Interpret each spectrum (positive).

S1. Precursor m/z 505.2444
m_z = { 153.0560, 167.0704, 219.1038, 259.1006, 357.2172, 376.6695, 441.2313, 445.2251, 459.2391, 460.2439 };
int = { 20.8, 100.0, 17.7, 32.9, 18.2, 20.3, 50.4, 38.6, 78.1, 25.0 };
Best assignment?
Losses from the precursor: CH2O2 to 459.2391. Formula: undetermined. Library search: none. Retention 213 s.

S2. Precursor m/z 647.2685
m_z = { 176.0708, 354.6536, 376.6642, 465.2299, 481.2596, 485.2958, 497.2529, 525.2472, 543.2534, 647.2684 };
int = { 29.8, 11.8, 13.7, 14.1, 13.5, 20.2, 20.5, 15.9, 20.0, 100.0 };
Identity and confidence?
Best ion formula, uncertain: C31H44NaO13+. A better scan would help confirm this. Retention 214 s.

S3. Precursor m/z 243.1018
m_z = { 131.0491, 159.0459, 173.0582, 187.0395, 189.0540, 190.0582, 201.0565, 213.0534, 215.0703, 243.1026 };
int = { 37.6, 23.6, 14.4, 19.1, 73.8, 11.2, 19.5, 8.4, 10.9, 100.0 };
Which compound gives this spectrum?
The ion is C15H15O3+. A better scan would help confirm this. Confidence 0.96. Retention 215 s.
Assigned peaks: m/z 243.1026 C15H15O3+ precursor; m/z 215.0703 C13H11O3+ (loss of C2H4); m/z 189.0540 C11H9O3+ (loss of C4H6); m/z 187.0395 C11H7O3+ (loss of C4H8); m/z 131.0491 C9H7O+

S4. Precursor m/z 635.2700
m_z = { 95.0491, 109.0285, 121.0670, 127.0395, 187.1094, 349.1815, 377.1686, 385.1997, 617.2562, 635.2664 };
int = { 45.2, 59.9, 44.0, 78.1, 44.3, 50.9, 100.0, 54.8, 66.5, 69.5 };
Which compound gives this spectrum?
Best ion formula, uncertain: C32H43O13+. Confidence 0.81. Retention 216 s.
Assigned peaks: m/z 635.2664 C32H43O13+ precursor; m/z 617.2562 C32H41O12+ (loss of H2O); m/z 385.1997 C23H29O5+; m/z 349.1815 C23H25O3+; m/z 127.0395 C6H7O3+; m/z 109.0285 C6H5O2+; m/z 95.0491 C6H7O+

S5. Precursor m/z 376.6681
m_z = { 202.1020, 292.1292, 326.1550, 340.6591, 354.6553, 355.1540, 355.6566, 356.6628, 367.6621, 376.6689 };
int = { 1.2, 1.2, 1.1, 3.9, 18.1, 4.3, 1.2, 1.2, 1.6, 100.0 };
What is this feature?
Likely inorganic or metal-containing ion. A better scan would help confirm this. Confidence 0.78. Retention 217 s.

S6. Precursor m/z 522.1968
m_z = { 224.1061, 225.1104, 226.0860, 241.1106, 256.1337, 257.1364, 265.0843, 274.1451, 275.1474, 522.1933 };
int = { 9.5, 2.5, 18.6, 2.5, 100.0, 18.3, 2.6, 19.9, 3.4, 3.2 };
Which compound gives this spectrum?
Best ion formula, uncertain: C25H32NO11+. Confidence 0.79. Retention 218 s.
Assigned peaks: m/z 522.1933 C25H32NO11+ precursor; m/z 274.1451 C16H20NO3+; m/z 256.1337 C16H18NO2+; m/z 226.0860 C14H12NO2+; m/z 224.1061 C15H14NO+

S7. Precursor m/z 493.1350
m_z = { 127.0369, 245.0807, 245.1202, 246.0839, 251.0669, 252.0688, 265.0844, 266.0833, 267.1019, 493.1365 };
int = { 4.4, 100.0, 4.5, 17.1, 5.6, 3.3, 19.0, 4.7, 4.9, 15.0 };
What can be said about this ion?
The ion is C23H25O12+. A better scan would help confirm this. Confidence 0.95. Retention 219 s.
Assigned peaks: m/z 493.1365 C23H25O12+ precursor; m/z 267.1019 C17H15O3+; m/z 245.0807 C14H13O4+

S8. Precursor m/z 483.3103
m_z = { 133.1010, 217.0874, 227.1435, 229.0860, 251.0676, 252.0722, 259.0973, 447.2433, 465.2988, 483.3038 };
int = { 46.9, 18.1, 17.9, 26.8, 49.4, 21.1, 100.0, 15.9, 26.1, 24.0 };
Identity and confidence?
Best ion formula, uncertain: C30H43O5+. This ion alone may not settle the call. Retention 219 s.

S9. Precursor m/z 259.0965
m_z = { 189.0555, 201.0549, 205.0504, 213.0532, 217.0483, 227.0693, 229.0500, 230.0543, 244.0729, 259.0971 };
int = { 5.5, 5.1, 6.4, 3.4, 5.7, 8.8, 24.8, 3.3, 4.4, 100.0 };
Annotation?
Likely formula C15H14O4 ([M+H]+, ion C15H15O4+). Confidence 0.90. Retention 223 s.
Assigned peaks: m/z 259.0971 C15H15O4+ precursor; m/z 244.0729 C14H12O4+•; m/z 229.0500 C13H9O4+ (loss of C2H6); m/z 227.0693 C14H11O3+ (loss of CH4O); m/z 205.0504 C11H9O4+ (loss of C4H6); m/z 201.0549 C12H9O3+ (loss of C3H6O); m/z 189.0555 C11H9O3+ (loss of C4H6O)
Chance of each structure for C15H14O4 [M+H]+: Xanthoxyletin, COc1c2c(cc3oc(=O)ccc13)OC(C)(C)C=C2 0.24; 5-Methoxyseselin, COc1cc2c(c3oc(=O)ccc13)C=CC(C)(C)O2 0.07; none of these 0.69

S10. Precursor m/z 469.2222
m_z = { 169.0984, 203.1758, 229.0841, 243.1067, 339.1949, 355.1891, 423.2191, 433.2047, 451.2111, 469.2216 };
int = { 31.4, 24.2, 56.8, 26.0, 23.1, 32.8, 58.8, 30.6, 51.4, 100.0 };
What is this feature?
The ion is C27H33O7+. A better scan would help confirm this. Retention 223 s.

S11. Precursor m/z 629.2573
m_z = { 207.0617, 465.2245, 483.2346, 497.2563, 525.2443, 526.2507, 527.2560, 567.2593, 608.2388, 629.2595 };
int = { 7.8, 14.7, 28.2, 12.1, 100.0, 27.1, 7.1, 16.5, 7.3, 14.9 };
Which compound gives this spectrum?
Likely formula C31H42O12 ([M+Na]+, ion C31H42NaO12+). Confidence 0.90. Retention 225 s.
Assigned peaks: m/z 629.2595 C31H42NaO12+ precursor; m/z 567.2593 C30H40NaO9+ (loss of CH2O3); m/z 525.2443 C28H38NaO8+; m/z 483.2346 C26H36NaO7+; m/z 465.2245 C26H34NaO6+; m/z 207.0617 C9H12NaO4+

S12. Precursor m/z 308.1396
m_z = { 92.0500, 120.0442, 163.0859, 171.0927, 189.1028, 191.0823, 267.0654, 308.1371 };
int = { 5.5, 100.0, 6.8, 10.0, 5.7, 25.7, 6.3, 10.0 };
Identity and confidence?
Likely formula C18H17N3O2 ([M+H]+, ion C18H18N3O2+). Confidence 0.88. Retention 225 s.
Assigned peaks: m/z 308.1371 C18H18N3O2+ precursor; m/z 191.0823 C10H11N2O2+; m/z 189.1028 C11H13N2O+; m/z 163.0859 C9H11N2O+; m/z 120.0442 C7H6NO+; m/z 92.0500 C6H6N+

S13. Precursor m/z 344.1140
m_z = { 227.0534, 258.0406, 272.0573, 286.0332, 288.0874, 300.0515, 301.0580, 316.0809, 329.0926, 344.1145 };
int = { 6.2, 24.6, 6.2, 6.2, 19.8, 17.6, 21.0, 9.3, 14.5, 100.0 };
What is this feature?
Best ion formula, uncertain: C18H18NO6+. A better scan would help confirm this. Confidence 0.81. Retention 226 s.
Assigned peaks: m/z 344.1145 C18H18NO6+ precursor; m/z 316.0809 C16H14NO6+ (loss of C2H4); m/z 301.0580 C15H11NO6+•; m/z 300.0515 C15H10NO6+ (loss of C3H8); m/z 288.0874 C15H14NO5+ (loss of C3H4O); m/z 286.0332 C14H8NO6+ (loss of C4H10); m/z 258.0406 C13H8NO5+ (loss of C5H10O)

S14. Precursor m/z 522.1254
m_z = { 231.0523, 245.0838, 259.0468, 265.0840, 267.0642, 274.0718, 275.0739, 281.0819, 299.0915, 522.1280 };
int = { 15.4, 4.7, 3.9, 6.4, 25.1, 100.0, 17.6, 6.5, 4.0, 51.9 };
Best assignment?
Ranked ion formulas (unconfirmed): C15H30N3O13P2+ (score 0.16, explains 95%). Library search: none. Retention 227 s.

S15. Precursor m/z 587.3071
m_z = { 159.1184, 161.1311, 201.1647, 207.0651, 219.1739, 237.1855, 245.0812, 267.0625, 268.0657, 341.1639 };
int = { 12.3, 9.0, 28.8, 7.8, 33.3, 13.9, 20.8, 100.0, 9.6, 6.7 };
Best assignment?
Best ion formula, uncertain: C29H47O12+. A better scan would help confirm this. Retention 230 s.

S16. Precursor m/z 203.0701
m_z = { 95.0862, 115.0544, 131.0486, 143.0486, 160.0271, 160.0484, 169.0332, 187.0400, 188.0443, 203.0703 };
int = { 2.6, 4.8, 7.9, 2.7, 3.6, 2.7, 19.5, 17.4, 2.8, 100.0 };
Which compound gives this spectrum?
Best ion formula, uncertain: C12H11O3+. A better scan would help confirm this. Retention 231 s.

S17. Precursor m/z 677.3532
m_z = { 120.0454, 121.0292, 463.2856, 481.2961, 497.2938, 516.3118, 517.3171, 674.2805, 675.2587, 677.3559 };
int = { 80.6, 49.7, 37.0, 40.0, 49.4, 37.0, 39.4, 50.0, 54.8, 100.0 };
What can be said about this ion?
Best ion formula, uncertain: C36H53O12+. Retention 232 s.

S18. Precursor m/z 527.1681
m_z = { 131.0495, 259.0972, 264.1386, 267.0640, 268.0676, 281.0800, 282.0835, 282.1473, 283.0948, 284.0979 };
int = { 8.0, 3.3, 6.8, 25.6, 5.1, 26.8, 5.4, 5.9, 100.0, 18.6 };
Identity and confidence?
Likely formula C29H28O8 ([M+Na]+, ion C29H28NaO8+). Confidence 0.72. Retention 232 s.
Assigned peaks: m/z 283.0948 C15H16NaO4+; m/z 281.0800 C17H13O4+; m/z 131.0495 C9H7O+

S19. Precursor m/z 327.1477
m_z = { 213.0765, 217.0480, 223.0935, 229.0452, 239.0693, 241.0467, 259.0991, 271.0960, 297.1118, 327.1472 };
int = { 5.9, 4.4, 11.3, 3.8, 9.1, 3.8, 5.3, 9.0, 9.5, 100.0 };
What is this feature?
Likely metal adduct ion. Confidence 0.55. Retention 233 s.

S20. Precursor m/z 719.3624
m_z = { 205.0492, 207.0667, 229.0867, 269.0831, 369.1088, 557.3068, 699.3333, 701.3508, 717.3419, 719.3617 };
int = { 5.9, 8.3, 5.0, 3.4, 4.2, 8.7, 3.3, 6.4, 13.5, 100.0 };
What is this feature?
Best ion formula, uncertain: C36H56NaO13+. A better scan would help confirm this. Confidence 0.82. Retention 233 s.
Assigned peaks: m/z 719.3617 C36H56NaO13+ precursor; m/z 701.3508 C36H54NaO12+ (loss of H2O); m/z 557.3068 C30H46NaO8+; m/z 229.0867 C14H13O3+; m/z 205.0492 C11H9O4+

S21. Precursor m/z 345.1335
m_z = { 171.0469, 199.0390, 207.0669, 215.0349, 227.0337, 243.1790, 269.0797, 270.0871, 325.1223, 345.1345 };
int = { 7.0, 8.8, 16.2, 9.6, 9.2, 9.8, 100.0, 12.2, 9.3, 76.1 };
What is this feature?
Likely formula C19H20O6 ([M+H]+, ion C19H21O6+). Confidence 0.74. Retention 234 s.
Assigned peaks: m/z 345.1345 C19H21O6+ precursor; m/z 269.0797 C16H13O4+ (loss of C3H8O2); m/z 227.0337 C13H7O4+; m/z 215.0349 C12H7O4+; m/z 199.0390 C12H7O3+

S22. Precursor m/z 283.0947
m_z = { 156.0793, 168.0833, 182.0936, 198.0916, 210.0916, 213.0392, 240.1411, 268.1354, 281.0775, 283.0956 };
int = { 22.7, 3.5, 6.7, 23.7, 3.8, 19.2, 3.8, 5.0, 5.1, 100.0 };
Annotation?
The ion is C15H16NaO4+. This ion alone may not settle the call. Retention 235 s.

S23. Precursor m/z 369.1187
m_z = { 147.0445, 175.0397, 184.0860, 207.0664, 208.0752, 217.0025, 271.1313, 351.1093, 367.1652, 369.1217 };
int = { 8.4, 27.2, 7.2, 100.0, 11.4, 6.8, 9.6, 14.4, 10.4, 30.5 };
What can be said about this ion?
The ion is C17H21O9+. A better scan would help confirm this. Retention 235 s.

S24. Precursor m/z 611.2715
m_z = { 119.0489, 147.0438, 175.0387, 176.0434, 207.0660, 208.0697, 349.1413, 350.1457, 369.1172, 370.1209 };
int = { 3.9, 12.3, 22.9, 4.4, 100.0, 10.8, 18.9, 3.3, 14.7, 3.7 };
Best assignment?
Best ion formula, uncertain: C30H43O13+. Confidence 0.61. Retention 235 s.
Assigned peaks: m/z 369.1172 C17H21O9+; m/z 207.0660 C11H11O4+; m/z 175.0387 C10H7O3+; m/z 147.0438 C9H7O2+
Chance of each structure for C30H42O13 [M+H]+: COc1cc(C=CC(=O)OCC2OC(OC3CC(C)(C)C4(C=CC(C)O)OC4(C)C3O)C(O)C(O)C2O)cc(OC)c1O (in silico) 0.07; COc1cc(C=CC(=O)OCC2OC(OC3CC(C)C(O)(C=CC(=O)CO)C(C)(C)C3)C(O)C(O)C2O)cc(OC)c1O (in silico) 0.03; none of these 0.90

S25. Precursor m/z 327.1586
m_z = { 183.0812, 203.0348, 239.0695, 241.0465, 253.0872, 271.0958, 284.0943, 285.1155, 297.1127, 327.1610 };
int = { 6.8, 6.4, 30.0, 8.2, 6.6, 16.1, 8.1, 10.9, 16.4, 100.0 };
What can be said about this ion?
Likely formula C20H22O4 ([M+H]+, ion C20H23O4+). Confidence 0.80. Retention 236 s.
Assigned peaks: m/z 327.1610 C20H23O4+ precursor; m/z 297.1127 C18H17O4+ (loss of C2H6); m/z 271.0958 C16H15O4+ (loss of C4H8); m/z 253.0872 C16H13O3+ (loss of C4H10O); m/z 239.0695 C15H11O3+ (loss of C5H12O); m/z 203.0348 C11H7O4+; m/z 183.0812 C13H11O+
Chance of each structure for C20H22O4 [M+H]+: Dentatin, C=CC(C)(C)c1c2c(c(OC)c3ccc(=O)oc13)C=CC(C)(C)O2 0.32; CC=CCc1c(C=Cc2ccc(O)c(OC)c2)cc(O)cc1OC 0.05; COc1cc(C=Cc2cc(O)c(CC=C(C)C)c(O)c2)ccc1O 0.04; none of these 0.59

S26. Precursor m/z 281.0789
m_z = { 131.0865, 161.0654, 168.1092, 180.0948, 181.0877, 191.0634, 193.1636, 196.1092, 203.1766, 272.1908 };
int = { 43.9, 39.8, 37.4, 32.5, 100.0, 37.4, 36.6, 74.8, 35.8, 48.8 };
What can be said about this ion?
Formula: undetermined. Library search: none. Retention 239 s.

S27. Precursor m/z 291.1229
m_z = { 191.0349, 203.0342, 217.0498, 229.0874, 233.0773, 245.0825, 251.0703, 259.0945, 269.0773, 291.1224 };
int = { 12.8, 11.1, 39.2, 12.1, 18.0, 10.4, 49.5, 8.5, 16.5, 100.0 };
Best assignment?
Best ion formula, uncertain: C16H19O5+. A better scan would help confirm this. Retention 240 s.

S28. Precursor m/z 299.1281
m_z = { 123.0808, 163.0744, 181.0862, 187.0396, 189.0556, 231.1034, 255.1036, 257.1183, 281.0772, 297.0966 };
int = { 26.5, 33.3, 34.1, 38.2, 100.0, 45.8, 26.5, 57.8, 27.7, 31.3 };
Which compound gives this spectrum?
The ion is C18H19O4+. Retention 240 s.

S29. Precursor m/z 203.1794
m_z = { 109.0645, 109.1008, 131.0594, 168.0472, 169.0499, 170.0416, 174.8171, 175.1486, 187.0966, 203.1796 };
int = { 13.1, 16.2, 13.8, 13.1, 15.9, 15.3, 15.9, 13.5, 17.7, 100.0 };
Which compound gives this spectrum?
Best ion formula, uncertain: C15H23+. Much of the strong signal is not assigned to this ion. Retention 241 s.

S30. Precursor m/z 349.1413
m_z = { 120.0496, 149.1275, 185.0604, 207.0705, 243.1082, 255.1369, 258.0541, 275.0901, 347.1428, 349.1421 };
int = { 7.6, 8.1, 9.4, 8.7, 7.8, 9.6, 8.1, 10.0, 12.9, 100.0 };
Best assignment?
The ion is C20H22NaO4+. This ion alone may not settle the call. Retention 241 s.

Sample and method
Species: Citrus sinensis
Mass spectrometer: maXis 4G
Preparation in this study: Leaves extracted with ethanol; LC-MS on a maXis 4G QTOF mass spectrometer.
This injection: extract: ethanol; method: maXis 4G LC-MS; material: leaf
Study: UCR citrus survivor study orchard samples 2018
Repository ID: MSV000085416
